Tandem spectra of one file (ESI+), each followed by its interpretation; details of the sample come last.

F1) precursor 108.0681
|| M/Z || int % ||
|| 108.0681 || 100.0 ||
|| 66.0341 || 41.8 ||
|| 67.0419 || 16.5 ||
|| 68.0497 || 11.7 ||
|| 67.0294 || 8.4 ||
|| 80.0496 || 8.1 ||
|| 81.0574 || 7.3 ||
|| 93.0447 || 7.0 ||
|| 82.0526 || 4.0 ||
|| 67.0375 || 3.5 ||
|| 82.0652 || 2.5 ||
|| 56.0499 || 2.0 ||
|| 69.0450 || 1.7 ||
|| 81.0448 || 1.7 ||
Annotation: Precursor loses HCN to 81.0574. By mass alone: 93.0447 C5H5N2+, 80.0496 C5H6N+, 68.0497 C4H6N+, 67.0294 C3H3N2+, 66.0341 C4H4N+. Formula: undetermined. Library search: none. Observed at 7.5 min.

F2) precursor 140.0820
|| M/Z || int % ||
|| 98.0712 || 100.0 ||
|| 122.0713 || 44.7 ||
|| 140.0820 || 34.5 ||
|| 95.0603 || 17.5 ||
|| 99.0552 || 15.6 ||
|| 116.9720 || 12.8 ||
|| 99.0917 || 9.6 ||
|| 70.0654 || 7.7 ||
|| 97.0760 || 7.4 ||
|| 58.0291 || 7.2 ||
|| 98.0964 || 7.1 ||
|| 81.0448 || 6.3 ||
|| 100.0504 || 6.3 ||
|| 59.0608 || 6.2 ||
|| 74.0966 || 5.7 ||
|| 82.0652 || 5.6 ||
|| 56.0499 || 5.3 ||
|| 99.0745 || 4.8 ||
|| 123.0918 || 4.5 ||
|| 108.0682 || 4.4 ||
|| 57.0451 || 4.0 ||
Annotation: C6H10N3O+; most likely C6H9N3O as [M+H]+. No structure assigned. Observed at 7.4 min.
Fragment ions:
140.0820 precursor
122.0713 C6H8N3+ (loss of H2O)
100.0504 C3H6N3O+ (loss of C3H4)
99.0552 C4H7N2O+ (loss of C2H3N)
98.0712 C4H8N3+ (loss of C2H2O)
97.0760 C5H9N2+ (loss of HNCO)
95.0603 C5H7N2+ (loss of CH3NO)
82.0652 C5H8N+ (loss of CH2N2O)
81.0448 C4H5N2+ (loss of C2H5NO)
70.0654 C4H8N+ (loss of C2H2N2O)
59.0608 C2H7N2+ (loss of C4H3NO)
58.0291 C2H4NO+ (loss of C4H6N2)
57.0451 C2H5N2+ (loss of C4H5NO)
56.0499 C3H6N+ (loss of C3H4N2O)

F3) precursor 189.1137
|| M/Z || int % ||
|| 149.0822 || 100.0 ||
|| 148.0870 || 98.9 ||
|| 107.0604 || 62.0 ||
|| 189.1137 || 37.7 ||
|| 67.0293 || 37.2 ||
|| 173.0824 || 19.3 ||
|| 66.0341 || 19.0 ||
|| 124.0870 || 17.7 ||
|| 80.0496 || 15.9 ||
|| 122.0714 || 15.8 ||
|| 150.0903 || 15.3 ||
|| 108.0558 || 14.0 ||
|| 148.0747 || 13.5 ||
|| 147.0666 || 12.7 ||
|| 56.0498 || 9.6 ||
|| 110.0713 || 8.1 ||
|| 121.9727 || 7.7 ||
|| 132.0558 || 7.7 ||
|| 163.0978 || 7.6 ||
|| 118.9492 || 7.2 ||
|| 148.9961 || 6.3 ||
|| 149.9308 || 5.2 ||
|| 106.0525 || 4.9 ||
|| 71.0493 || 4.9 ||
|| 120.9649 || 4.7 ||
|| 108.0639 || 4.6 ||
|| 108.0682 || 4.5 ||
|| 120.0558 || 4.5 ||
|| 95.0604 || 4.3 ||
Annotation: Ion formula probably C10H13N4+. Observed at 7.4 min.
Fragment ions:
189.1137 precursor
173.0824 C9H9N4+ (loss of CH4)
163.0978 C8H11N4+ (loss of C2H2)
150.0903 C7H10N4+•
149.0822 C7H9N4+ (loss of C3H4)
148.0870 C8H10N3+ (loss of C2H3N)
148.0747 C7H8N4+•
147.0666 C7H7N4+ (loss of C3H6)
132.0558 C7H6N3+ (loss of C3H7N)
124.0870 C6H10N3+ (loss of C4H3N)
122.0714 C6H8N3+ (loss of C4H5N)
120.0558 C6H6N3+ (loss of C4H7N)
110.0713 C5H8N3+ (loss of C5H5N)
108.0558 C5H6N3+ (loss of C5H7N)
107.0604 C6H7N2+ (loss of C4H6N2)
95.0604 C5H7N2+ (loss of C5H6N2)
80.0496 C5H6N+ (loss of C5H7N3)
67.0293 C3H3N2+ (loss of C7H10N2)
66.0341 C4H4N+ (loss of C6H9N3)
56.0498 C3H6N+ (loss of C7H7N3)

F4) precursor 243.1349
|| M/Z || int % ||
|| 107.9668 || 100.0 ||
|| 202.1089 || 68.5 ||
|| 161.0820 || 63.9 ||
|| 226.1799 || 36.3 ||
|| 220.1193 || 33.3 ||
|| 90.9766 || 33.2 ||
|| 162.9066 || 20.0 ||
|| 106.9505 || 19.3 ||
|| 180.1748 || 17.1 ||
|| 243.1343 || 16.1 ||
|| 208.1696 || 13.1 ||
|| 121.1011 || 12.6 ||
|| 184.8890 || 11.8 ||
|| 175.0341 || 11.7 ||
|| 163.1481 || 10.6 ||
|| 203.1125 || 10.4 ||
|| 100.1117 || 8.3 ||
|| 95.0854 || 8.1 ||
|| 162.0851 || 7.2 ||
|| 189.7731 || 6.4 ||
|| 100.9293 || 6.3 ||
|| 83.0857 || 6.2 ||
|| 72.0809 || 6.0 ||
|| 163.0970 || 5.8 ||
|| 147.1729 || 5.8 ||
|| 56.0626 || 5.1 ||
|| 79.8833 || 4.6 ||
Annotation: The ion is C12H15N6+. This ion alone may not settle the call. Much of the strong signal is not assigned to this ion. Observed at 7.4 min.

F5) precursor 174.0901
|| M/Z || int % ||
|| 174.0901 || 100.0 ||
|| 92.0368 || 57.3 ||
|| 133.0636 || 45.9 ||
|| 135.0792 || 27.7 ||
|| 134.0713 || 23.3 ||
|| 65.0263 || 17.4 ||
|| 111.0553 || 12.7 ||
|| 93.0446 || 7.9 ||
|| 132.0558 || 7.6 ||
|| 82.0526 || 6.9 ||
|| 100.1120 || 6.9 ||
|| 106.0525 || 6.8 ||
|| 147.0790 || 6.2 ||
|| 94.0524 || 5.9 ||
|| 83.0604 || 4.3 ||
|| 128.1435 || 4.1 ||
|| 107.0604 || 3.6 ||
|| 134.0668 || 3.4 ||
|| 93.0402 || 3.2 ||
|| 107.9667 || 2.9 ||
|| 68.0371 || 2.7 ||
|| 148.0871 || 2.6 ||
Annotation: Precursor loses HCN to 147.0790. By mass alone: 134.0713 C7H8N3+, 132.0558 C7H6N3+, 107.0604 C6H7N2+, 100.1120 C6H14N+. Formula: undetermined. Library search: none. Observed at 7.5 min.

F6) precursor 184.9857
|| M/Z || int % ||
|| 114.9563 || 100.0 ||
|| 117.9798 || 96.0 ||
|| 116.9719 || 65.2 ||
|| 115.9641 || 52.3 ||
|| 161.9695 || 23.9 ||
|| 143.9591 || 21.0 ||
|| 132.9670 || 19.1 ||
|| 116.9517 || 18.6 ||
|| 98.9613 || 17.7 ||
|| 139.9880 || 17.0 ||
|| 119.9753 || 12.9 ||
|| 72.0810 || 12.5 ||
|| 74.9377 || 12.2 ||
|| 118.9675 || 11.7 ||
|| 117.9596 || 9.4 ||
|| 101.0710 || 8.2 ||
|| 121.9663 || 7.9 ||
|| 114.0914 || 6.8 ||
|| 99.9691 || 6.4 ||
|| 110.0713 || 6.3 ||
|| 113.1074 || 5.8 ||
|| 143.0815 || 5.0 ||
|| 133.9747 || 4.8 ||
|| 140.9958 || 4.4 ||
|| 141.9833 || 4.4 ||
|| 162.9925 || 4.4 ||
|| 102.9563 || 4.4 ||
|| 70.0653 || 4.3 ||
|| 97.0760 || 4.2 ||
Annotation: Reads as inorganic or metal-containing ion. A better scan would help confirm this. Observed at 7.4 min.

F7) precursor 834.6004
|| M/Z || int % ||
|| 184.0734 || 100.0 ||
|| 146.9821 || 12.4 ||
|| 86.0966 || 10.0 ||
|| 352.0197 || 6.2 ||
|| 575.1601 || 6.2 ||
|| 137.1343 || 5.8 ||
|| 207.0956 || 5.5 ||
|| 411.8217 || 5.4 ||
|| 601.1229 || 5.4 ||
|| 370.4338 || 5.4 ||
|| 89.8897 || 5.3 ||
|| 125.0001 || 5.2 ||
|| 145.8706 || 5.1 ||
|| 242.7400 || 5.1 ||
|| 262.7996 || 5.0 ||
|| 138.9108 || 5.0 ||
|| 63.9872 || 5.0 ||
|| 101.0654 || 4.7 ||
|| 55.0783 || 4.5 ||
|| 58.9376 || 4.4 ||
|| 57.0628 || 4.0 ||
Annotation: Lipid PC 40:6 (C48H84NO8P, [M+H]+); chains and positions are not fixed. A better scan would help confirm this. Observed at 7.4 min.
Fragment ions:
184.0734 C5H15NO4P+
125.0001 C2H6O4P+
86.0966 C5H12N+

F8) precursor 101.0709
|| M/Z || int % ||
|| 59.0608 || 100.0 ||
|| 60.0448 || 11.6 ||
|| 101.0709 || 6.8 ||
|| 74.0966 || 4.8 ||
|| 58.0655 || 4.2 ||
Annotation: C4H9N2O+; most likely C4H8N2O as [M+H]+. No structure assigned. Observed at 7.5 min.
Fragment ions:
101.0709 precursor
60.0448 C2H6NO+ (loss of C2H3N)
59.0608 C2H7N2+ (loss of C2H2O)
58.0655 C3H8N+ (loss of HNCO)

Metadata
Sample origin: Mus sp.
Acquired on: Q Exactive
Sample: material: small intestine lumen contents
Project: Mice GI lumen contents
